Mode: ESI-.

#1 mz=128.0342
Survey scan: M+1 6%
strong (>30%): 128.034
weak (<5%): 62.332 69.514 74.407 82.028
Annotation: Tentative composition C5H6NO3-. This scan alone may not settle the call. Retention 54 s. Collision energy 30.

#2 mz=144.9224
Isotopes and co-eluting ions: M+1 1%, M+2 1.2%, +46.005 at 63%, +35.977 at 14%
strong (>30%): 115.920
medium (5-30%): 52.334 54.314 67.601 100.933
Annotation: Likely inorganic or metal-containing ion. Estimated probability 0.80. Retention 54 s. Collision energy 30.

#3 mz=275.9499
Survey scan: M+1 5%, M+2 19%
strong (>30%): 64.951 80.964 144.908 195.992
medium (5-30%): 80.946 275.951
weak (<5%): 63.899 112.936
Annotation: Likely inorganic or metal-containing ion. Estimated probability 0.80. Retention 54 s. Collision energy 30.

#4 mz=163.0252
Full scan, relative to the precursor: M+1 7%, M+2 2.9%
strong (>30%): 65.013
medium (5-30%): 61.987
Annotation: Tentative composition C5H7O6-. This ion alone may not settle the call. Some main peaks are unassigned, so the spectrum may be mixed. Retention 55 s. Collision energy 30.

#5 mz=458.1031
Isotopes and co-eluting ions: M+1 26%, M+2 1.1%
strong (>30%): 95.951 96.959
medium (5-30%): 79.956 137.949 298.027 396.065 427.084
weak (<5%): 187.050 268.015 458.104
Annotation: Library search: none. Candidate ion formulas, none certain: C21H20N3O7S- (score 0.21, explains 100%). Retention 56 s. Collision energy 30.

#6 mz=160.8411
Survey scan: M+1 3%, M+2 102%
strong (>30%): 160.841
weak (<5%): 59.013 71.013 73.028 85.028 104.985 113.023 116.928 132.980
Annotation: Likely inorganic or metal-containing ion. This scan alone may not settle the call. Estimated probability 0.68. Retention 57 s. Collision energy 30.

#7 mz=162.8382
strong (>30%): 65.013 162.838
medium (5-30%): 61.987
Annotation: Likely inorganic or metal-containing ion. This scan alone may not settle the call. Estimated probability 0.77. The spectrum may be mixed. Retention 57 s. Collision energy 30.

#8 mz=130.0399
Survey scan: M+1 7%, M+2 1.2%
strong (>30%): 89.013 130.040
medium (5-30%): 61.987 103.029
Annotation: C7H4N3-; most likely C7H5N3 as [M-H]-. No structure assigned. Estimated probability 0.86. Retention 57 s. Collision energy 30.

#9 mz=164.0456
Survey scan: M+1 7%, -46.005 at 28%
strong (>30%): 91.029 [C5H3N2- (C2H3NO2 lost)]
medium (5-30%): 61.987 65.013 [C3HN2- (C4H5NO2 lost)] 66.017
weak (<5%): 62.900 123.072 137.036
Annotation: Tentative composition C7H6N3O2-. This ion alone may not settle the call. Estimated probability 0.81. Retention 57 s. Collision energy 30.

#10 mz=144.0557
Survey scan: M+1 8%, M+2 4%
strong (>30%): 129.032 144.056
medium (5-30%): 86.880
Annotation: C8H6N3-; most likely C8H7N3 as [M-H]-. No structure assigned. This scan alone may not settle the call. Estimated probability 0.78. Retention 57 s. Collision energy 30.

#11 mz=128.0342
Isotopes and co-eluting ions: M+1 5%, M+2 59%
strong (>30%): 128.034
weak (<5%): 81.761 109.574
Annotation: Tentative composition C5H6NO3-. This scan alone may not settle the call. Retention 58 s. Collision energy 30.

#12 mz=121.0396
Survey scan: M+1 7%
strong (>30%): 94.029 [C5H4NO- (HCN lost)] 121.039 [precursor]
medium (5-30%): 80.013 [C4H2NO- (C2H3N lost)]
weak (<5%): 65.997 [C3NO- (C3H5N lost)] 76.994
Annotation: C6H5N2O-; most likely C6H6N2O as [M-H]-. No structure assigned. Estimated probability 0.87. Retention 58 s. Collision energy 30.

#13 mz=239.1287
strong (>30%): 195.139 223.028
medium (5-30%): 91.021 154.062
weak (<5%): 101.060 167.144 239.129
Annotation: C13H19O4-; most likely C13H20O4 as [M-H]-. No structure assigned. Some main peaks are unassigned, so the spectrum may be mixed. The spectrum may be mixed. Retention 58 s. Collision energy 30.

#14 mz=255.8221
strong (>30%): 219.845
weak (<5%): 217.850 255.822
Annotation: Likely inorganic or metal-containing ion. This scan alone may not settle the call. Estimated probability 0.78. Retention 58 s. Collision energy 30.

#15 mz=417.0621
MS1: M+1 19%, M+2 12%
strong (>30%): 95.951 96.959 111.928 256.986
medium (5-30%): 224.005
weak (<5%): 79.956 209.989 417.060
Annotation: Likely inorganic or metal-containing ion. Estimated probability 0.80. Retention 59 s. Collision energy 30.

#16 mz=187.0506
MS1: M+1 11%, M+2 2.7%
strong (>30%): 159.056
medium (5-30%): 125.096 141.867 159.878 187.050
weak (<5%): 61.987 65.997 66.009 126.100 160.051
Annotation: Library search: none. Candidate ion formulas, none certain: C10H7N2O2- (score 0.79, explains 41%). Top candidate: [M-H]- of C10H8N2O2. Retention 60 s. Collision energy 30.

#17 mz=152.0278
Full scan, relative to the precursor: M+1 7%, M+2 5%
strong (>30%): 125.017 [C5H5N2S- (HCN lost)] 152.028 [precursor]
weak (<5%): 57.974 [CNS- (C5H6N2 lost)] 122.036
Annotation: C6H6N3S-; most likely C6H7N3S as [M-H]-. No structure assigned. Estimated probability 0.85. Retention 60 s. Collision energy 30.

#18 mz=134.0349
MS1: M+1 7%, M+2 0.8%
strong (>30%): 65.997 [C3NO- (C3H4N2 lost)] 107.024 [C5H3N2O- (HCN lost)]
medium (5-30%): 65.013 [C3HN2- (C3H3NO lost)] 106.873 134.036 [precursor]
Annotation: C6H4N3O-; most likely C6H5N3O as [M-H]-. No structure assigned. Estimated probability 0.77. Retention 61 s. Collision energy 30.
Chance of each structure for C6H5N3O [M-H]-: 1H-pyrrolo[3,4-c]oxazin-3-imine, N=c1cc2cncc-2[nH]o1 (0.07); cyclopenta[c][1,2,5]oxadiazol-3-ylmethanimine, N=Cn1onc2cccc1-2 (0.07); 1H-pyrrolo[3,2-c]oxazin-3-imine, N=c1cc2nccc-2[nH]o1 (0.05); pyrrolo[3,2-c][1,2]oxazol-1-ylmethanimine, N=Cn1occ2nccc1-2 (0.03); other (0.78)

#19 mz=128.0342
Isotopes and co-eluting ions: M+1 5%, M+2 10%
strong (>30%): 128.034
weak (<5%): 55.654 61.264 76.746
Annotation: Tentative composition C5H6NO3-. This scan alone may not settle the call. Retention 61 s. Collision energy 30.

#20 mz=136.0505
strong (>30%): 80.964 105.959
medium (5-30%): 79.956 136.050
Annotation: Tentative composition C6H6N3O-. The spectrum may be mixed. Retention 61 s. Collision energy 30.

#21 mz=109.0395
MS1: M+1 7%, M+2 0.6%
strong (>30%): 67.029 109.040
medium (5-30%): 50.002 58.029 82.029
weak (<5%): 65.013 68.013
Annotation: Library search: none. No confident formula. Mass differences fit HCN to 82.029, C2H2O to 67.029. By mass alone: 67.029 C3H3N2-. Retention 61 s. Collision energy 30.

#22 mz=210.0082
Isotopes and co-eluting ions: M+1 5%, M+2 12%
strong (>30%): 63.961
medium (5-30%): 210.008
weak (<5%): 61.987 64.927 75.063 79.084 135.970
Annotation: Tentative composition C5H8NO6S-. This scan alone may not settle the call. Estimated probability 0.75. Retention 62 s. Collision energy 30.

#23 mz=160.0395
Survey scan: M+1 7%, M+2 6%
strong (>30%): 160.039 [precursor]
medium (5-30%): 132.044 [C8H6NO- (CO lost)]
weak (<5%): 131.036 158.024
Annotation: C9H6NO2-; most likely C9H7NO2 as [M-H]-. No structure assigned. Estimated probability 0.78. Retention 62 s. Collision energy 30.

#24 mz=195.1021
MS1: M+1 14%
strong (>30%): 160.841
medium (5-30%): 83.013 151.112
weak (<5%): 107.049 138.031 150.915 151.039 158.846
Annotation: Tentative composition C11H15O3-. Some main peaks are unassigned, so the spectrum may be mixed. Retention 62 s. Collision energy 30.

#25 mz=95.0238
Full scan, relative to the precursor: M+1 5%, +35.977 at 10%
strong (>30%): 65.997 [C3NO- (CH3N lost)]
medium (5-30%): 68.013 [C3H2NO- (HCN lost)] 95.024 [precursor]
weak (<5%): 65.013
Annotation: C4H3N2O-; most likely C4H4N2O as [M-H]-. No structure assigned. Estimated probability 0.86. Retention 62 s. Collision energy 30.

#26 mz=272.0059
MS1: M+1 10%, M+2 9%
strong (>30%): 111.928 112.936 [HO3S2-]
medium (5-30%): 79.956
weak (<5%): 63.961
Annotation: Tentative composition C10H10NO4S2-. Estimated probability 0.59. Retention 63 s. Collision energy 30.

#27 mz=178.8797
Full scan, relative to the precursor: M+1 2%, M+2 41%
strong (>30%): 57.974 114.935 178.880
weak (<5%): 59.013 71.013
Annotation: Likely inorganic or metal-containing ion. This scan alone may not settle the call. Estimated probability 0.78. Retention 63 s. Collision energy 30.

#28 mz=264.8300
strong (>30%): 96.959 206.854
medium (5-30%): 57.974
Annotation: Likely inorganic or metal-containing ion. Estimated probability 0.80. The spectrum may be mixed. Retention 63 s. Collision energy 30.

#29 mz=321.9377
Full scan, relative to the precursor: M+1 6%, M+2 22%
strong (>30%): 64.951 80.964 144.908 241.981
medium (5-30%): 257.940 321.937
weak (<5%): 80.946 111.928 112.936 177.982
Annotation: Likely inorganic or metal-containing ion. Estimated probability 0.80. Retention 64 s. Collision energy 30.

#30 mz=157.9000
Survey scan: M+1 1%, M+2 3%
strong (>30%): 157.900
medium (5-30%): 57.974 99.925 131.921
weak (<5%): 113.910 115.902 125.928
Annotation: Likely inorganic or metal-containing ion. Estimated probability 0.80. Retention 64 s. Collision energy 30.

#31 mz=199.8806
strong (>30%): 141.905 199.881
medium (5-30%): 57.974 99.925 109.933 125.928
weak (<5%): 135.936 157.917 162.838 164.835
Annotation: Likely inorganic or metal-containing ion. Estimated probability 0.80. Retention 64 s. Collision energy 30.

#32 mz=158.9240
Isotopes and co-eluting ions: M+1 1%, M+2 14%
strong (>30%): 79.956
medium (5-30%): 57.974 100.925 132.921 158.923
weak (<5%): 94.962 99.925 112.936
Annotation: Likely inorganic or metal-containing ion. Estimated probability 0.80. Retention 64 s. Collision energy 30.

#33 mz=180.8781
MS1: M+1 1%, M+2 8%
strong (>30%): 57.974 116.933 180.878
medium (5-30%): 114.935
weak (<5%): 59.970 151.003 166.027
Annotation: Likely inorganic or metal-containing ion. Estimated probability 0.80. Retention 64 s. Collision energy 30.

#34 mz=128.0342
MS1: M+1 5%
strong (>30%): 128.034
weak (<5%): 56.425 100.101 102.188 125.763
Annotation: Tentative composition C5H6NO3-. This scan alone may not settle the call. Retention 64 s. Collision energy 30.

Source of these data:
Species: Arabidopsis thaliana
MS platform: Thermo Q Exactive HF hybrid Orbitrap
Material: plant tissue
Method: HILIC amide, negative mode
Data set: Arabidopsis Nit1 knockout metabolomics
